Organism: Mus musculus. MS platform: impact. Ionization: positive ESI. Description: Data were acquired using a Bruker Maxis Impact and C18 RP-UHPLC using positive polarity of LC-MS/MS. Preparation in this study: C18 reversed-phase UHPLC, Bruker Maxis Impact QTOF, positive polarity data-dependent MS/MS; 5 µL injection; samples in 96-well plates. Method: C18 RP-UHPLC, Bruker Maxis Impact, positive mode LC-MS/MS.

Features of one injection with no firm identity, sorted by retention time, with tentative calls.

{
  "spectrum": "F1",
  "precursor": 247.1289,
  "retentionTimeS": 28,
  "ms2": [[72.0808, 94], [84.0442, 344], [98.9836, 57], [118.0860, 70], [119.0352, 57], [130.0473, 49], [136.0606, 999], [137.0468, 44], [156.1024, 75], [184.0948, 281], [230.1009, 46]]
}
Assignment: C10H19N2O5+; most likely C10H18N2O5 as [M+H]+. No structure assigned. A better scan would help confirm this.
Peak assignments: 72.0808 = C4H10N+; 84.0442 = C4H6NO+; 118.0860 = C5H12NO2+; 136.0606 = C4H10NO4+; 156.1024 = C8H14NO2+; 184.0948 = C9H14NO3+; 230.1009 = C10H16NO5+
Chance of each structure for C10H18N2O5 [M+H]+: gamma-glutamylvaline, CC(C)C(NC(=O)CCC(N)C(=O)O)C(=O)O 0.40; 2-amino-5-[[(1S)-1-carboxybutyl]amino]-5-oxopentanoic acid, CCCC(NC(=O)CCC(N)C(=O)O)C(=O)O 0.05; something else 0.55

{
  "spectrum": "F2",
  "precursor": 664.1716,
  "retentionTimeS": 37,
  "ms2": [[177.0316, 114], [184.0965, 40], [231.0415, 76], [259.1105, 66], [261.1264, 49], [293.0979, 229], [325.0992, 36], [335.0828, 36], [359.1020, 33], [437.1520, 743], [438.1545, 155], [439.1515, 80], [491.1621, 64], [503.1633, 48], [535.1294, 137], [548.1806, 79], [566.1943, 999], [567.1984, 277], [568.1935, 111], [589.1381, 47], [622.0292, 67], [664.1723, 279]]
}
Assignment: Precursor loses H3PO4 to 566.1943, C5H7NO3 to 535.1294.

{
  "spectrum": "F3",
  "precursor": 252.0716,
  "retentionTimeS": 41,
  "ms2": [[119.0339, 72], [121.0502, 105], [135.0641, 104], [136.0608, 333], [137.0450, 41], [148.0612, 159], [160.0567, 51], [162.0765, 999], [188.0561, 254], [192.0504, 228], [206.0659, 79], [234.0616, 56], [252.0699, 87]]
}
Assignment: [M+H]+ of C9H9N5O4, probably 2-(9H-purin-6-ylamino)butanedioic acid, O=C(O)CC(Nc1ncnc2[nH]cnc12)C(=O)O.
Peak assignments: 137.0450 = C5H5N4O+; 148.0612 = C6H6N5+; 162.0765 = C7H8N5+; 188.0561 = C8H6N5O+; 192.0504 = C7H6N5O2+; 206.0659 = C8H8N5O2+; 234.0616 = C9H8N5O3+; 252.0699 = precursor
Chance of each structure for C9H9N5O4 [M+H]+: 2-(9H-purin-6-ylamino)butanedioic acid, O=C(O)CC(Nc1ncnc2[nH]cnc12)C(=O)O 0.71; something else 0.29

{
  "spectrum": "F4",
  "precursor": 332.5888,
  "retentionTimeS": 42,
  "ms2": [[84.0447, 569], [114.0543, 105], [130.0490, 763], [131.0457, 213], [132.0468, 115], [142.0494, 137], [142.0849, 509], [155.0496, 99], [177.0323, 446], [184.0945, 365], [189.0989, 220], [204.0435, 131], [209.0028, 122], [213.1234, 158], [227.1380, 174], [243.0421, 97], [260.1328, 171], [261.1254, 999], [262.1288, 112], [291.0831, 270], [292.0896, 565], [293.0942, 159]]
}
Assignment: Small ions: 114.0543 C5H8NO2+, 84.0447 C4H6NO+.

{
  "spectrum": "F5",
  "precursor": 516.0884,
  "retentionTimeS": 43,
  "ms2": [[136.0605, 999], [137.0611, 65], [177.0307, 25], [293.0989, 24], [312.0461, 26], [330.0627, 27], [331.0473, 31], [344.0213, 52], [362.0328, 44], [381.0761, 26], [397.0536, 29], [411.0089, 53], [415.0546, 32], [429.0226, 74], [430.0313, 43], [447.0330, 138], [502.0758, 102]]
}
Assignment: C14H24N5O12P2+; most likely C14H23N5O12P2 as [M+H]+. No structure assigned.
Peak assignments: 411.0089 = C10H13N4O10P2+
Chance of each structure for C14H23N5O12P2 [M+H]+: CC(O)C(O)COP(=O)(O)OP(=O)(O)OCC1OC(n2cnc3c(N)ncnc32)C(O)C1O 0.50; something else 0.50

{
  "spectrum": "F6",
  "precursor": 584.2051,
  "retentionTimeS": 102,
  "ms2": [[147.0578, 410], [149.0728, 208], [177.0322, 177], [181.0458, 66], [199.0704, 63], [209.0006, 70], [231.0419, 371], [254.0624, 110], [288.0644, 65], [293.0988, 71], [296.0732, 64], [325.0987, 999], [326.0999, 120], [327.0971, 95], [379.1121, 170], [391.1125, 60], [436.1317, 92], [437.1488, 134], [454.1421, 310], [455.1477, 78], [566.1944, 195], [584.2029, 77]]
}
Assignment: Tentative composition C21H38N5O10S2+.
Peak assignments: 147.0578 = C5H11N2OS+; 149.0728 = C5H13N2OS+; 199.0704 = C8H11N2O4+; 209.0006 = C8H5N2O3S+; 566.1944 = C21H36N5O9S2+; 584.2029 = precursor

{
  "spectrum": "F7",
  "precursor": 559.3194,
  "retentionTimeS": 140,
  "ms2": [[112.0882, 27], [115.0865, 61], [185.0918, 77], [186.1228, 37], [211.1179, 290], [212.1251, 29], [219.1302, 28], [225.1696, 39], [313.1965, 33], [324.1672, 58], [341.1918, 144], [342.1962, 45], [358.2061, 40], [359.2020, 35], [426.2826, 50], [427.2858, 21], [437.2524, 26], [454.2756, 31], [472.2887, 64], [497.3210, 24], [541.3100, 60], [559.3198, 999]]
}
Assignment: C23H43N8O8+; most likely C23H42N8O8 as [M+H]+. No structure assigned.
Peak assignments: 115.0865 = C5H11N2O+; 185.0918 = C8H13N2O3+; 186.1228 = C8H16N3O2+; 225.1696 = C11H21N4O+; 324.1672 = C14H22N5O4+; 359.2020 = C14H27N6O5+; 437.2524 = C20H33N6O5+; 454.2756 = C20H36N7O5+; 497.3210 = C22H41N8O5+; 541.3100 = C23H41N8O7+; 559.3198 = precursor

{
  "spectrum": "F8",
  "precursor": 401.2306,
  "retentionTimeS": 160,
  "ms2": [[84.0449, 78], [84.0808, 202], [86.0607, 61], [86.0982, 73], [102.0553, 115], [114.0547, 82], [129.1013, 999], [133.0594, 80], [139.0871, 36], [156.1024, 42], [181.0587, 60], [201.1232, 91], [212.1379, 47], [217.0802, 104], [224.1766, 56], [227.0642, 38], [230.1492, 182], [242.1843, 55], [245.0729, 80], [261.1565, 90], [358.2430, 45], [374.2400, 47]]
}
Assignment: Small ions: 114.0547 C5H8NO2+, 102.0553 C4H8NO2+, 86.0607 C4H8NO+, 84.0808 C5H10N+, 84.0449 C4H6NO+.

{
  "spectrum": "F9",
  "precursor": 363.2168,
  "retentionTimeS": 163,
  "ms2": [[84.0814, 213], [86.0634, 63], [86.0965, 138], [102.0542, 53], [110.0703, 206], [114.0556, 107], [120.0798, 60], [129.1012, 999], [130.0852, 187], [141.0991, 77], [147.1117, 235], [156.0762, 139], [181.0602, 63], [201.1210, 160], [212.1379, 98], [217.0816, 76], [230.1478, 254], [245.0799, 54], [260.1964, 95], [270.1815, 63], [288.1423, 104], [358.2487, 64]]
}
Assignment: Small ions: 147.1117 C6H15N2O2+, 114.0556 C5H8NO2+, 102.0542 C4H8NO2+, 86.0965 C5H12N+, 84.0814 C5H10N+.

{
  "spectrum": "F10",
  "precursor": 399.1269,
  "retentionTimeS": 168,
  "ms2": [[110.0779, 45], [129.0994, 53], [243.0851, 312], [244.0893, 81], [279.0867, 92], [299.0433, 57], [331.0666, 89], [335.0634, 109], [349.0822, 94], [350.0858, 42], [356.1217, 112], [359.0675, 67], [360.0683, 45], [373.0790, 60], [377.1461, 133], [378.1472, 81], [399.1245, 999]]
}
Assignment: [M+Na]+ of C17H20N4O6, probably Riboflavin, Cc1cc2nc3c(=O)[nH]c(=O)nc-3n(CC(O)C(O)C(O)CO)c2cc1C.

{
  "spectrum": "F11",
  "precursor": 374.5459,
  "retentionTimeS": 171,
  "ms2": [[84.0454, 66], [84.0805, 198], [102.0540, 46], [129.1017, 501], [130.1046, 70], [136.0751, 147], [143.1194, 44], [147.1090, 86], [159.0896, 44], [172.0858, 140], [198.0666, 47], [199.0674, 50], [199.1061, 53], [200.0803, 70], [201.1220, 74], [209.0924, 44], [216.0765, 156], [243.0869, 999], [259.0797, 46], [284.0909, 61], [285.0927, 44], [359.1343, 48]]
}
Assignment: Small ions: 84.0805 C5H10N+, 84.0454 C4H6NO+.

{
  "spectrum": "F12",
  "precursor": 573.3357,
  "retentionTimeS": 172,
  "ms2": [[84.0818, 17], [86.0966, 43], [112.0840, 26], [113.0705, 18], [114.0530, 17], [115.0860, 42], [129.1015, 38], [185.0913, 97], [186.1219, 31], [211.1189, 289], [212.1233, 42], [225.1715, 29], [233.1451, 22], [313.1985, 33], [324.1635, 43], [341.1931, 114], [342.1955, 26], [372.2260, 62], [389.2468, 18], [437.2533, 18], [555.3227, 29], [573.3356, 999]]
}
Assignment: C24H45N8O8+; most likely C24H44N8O8 as [M+H]+. No structure assigned.
Peak assignments: 84.0818 = C5H10N+; 86.0966 = C5H12N+; 113.0705 = C5H9N2O+; 115.0860 = C5H11N2O+; 129.1015 = C6H13N2O+; 185.0913 = C8H13N2O3+; 211.1189 = C9H15N4O2+; 372.2260 = C21H30N3O3+; 555.3227 = C24H43N8O7+; 573.3356 = precursor

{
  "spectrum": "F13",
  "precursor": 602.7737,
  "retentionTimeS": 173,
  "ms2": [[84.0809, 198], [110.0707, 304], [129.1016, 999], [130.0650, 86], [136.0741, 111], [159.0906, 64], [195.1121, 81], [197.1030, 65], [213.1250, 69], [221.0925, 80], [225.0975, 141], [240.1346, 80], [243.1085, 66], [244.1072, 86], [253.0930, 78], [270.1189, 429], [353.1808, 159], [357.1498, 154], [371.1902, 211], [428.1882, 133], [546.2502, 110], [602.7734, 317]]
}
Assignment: Small ions: 130.0650 C9H8N+, 84.0809 C5H10N+.

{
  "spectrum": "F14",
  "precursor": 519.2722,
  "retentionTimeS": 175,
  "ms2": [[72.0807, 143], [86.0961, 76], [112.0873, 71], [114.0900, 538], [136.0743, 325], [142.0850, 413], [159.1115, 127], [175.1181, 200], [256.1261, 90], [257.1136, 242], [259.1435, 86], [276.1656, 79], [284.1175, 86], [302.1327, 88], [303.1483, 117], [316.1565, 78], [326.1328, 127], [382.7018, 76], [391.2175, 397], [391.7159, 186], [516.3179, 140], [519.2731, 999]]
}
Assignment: Small ions: 86.0961 C5H12N+, 72.0807 C4H10N+.

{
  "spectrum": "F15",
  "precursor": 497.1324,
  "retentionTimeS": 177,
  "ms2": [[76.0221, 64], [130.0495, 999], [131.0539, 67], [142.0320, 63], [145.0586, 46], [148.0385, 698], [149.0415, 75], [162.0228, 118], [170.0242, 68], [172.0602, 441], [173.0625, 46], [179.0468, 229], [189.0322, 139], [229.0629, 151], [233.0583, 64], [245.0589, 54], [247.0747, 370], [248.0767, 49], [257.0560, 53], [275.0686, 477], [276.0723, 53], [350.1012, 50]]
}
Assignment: C20H25N4O9S+; most likely C20H24N4O9S as [M+H]+. No structure assigned. Likely class: Carboxylic acids and derivatives.
Peak assignments: 76.0221 = C2H6NS+; 130.0495 = C5H8NO3+; 142.0320 = C6H8NOS+; 148.0385 = C8H6NO2+; 172.0602 = C7H10NO4+; 179.0468 = C5H11N2O3S+; 350.1012 = C12H20N3O7S+
Chance of each structure for C20H24N4O9S [M+H]+: CC(=O)NC(CCC(=O)NC(CSC(=O)c1ccccc1NC=O)C(=O)NCC(=O)O)C(=O)O (in silico) 0.10; something else 0.90

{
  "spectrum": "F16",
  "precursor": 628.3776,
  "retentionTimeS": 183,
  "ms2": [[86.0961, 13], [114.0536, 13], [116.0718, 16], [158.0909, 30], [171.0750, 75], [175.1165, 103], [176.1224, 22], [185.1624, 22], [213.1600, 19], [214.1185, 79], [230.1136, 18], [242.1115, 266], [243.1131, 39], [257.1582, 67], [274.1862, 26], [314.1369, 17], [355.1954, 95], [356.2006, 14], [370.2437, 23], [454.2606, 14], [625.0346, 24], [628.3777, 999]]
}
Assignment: C27H50N9O8+; most likely C27H49N9O8 as [M+H]+. No structure assigned.
Peak assignments: 86.0961 = C5H12N+; 114.0536 = C5H8NO2+; 158.0909 = C6H12N3O2+; 171.0750 = C7H11N2O3+; 213.1600 = C11H21N2O2+; 214.1185 = C9H16N3O3+; 274.1862 = C11H24N5O3+; 355.1954 = C16H27N4O5+; 628.3777 = precursor

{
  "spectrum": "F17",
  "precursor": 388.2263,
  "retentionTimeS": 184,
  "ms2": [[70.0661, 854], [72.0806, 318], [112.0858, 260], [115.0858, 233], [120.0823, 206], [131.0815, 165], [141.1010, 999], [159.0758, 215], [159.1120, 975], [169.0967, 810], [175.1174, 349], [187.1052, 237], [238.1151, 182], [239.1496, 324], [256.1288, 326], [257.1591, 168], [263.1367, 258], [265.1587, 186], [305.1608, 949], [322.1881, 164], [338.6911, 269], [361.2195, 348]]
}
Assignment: Small ions: 115.0858 C5H11N2O+, 72.0806 C4H10N+, 70.0661 C4H8N+.

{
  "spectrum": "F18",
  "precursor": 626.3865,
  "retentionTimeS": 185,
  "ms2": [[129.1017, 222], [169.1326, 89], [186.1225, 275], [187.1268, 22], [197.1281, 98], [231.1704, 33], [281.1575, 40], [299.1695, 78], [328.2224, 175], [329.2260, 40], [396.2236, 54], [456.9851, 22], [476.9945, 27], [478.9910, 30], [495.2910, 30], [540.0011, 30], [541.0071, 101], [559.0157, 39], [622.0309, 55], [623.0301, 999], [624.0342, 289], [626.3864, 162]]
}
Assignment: C29H52N7O8+; most likely C29H51N7O8 as [M+H]+. No structure assigned. Much of the strong signal is not assigned to this ion.

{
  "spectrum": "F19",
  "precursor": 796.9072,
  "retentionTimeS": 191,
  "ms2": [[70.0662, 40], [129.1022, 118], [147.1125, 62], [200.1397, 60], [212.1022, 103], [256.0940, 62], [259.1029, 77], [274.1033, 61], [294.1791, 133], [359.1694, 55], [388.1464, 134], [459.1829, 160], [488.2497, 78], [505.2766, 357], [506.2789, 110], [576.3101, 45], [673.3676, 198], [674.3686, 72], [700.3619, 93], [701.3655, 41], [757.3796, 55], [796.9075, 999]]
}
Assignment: No confident match or formula.

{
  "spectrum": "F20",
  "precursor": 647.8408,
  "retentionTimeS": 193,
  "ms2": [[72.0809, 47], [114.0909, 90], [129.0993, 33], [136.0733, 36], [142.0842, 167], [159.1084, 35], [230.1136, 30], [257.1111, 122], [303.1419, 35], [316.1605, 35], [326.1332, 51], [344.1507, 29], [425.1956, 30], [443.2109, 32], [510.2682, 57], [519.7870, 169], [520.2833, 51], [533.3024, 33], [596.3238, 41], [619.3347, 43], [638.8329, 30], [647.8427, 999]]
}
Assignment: Small ions: 72.0809 C4H10N+.

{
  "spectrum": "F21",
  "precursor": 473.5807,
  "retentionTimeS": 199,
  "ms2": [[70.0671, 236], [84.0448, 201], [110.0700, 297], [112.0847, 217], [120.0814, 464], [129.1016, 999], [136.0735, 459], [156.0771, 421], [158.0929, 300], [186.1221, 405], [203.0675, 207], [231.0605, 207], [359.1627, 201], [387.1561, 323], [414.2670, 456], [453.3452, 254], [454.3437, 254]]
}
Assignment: Small ions: 120.0814 C8H10N+, 84.0448 C4H6NO+.

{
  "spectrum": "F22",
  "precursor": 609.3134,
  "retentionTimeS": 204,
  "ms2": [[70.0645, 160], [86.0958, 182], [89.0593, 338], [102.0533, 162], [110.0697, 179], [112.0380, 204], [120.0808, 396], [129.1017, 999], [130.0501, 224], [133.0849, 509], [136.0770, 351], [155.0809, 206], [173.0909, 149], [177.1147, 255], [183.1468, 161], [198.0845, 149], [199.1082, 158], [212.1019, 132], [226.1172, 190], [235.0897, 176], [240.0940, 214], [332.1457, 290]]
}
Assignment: Small ions: 120.0808 C8H10N+, 102.0533 C4H8NO2+, 89.0593 C4H9O2+, 86.0958 C5H12N+, 70.0645 C4H8N+.
